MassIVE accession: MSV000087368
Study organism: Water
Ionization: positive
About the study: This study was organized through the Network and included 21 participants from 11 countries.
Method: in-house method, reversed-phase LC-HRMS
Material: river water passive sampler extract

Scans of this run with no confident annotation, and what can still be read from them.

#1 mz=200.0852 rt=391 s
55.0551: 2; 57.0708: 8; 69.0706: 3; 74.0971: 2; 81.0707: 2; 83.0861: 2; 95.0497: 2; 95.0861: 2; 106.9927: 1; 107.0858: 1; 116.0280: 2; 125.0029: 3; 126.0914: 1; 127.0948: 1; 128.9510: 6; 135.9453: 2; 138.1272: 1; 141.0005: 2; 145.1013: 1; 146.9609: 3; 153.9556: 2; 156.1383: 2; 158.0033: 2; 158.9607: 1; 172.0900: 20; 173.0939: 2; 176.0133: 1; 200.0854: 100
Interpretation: Ion formula probably C8H14N3OS+.
Peak formulas, by exact mass: m/z 200.0854 C8H14N3OS+ precursor | m/z 172.0900 C7H14N3S+ | m/z 126.0914 C7H12NO+ | m/z 116.0280 C3H6N3S+ | m/z 95.0861 C7H11+ | m/z 95.0497 C6H7O+ | m/z 83.0861 C6H11+ | m/z 81.0707 C6H9+ | m/z 74.0971 C4H12N+ | m/z 69.0706 C5H9+ | m/z 57.0708 C4H9+ | m/z 55.0551 C4H7+
Possible structures for C8H13N3OS [M+H]+ (probability): Metribuzin-desamino, CSc1nnc(C(C)(C)C)c(=O)[nH]1: 10% | Cn1c(=S)[nH]nc(C(C)(C)C)c1=O: 5% | other: 85%

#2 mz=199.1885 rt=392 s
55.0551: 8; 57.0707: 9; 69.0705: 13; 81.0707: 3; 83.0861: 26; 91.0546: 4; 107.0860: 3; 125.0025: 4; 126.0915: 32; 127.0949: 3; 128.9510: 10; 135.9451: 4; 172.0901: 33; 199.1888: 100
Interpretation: No formula scored well. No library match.

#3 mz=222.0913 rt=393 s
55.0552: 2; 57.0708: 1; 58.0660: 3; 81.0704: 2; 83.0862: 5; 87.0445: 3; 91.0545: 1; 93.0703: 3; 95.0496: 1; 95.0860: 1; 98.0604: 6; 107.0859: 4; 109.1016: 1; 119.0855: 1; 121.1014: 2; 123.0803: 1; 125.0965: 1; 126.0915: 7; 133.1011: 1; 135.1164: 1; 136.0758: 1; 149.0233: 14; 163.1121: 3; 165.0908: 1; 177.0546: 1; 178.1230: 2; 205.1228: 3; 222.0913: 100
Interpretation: By mass alone: 126.0915 C7H12NO+, 125.0965 C8H13O+, 109.1016 C8H13+, 98.0604 C5H8NO+, 95.0860 C7H11+, 95.0496 C6H7O+, 93.0703 C7H9+, 87.0445 C4H7O2+. No formula scored well. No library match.
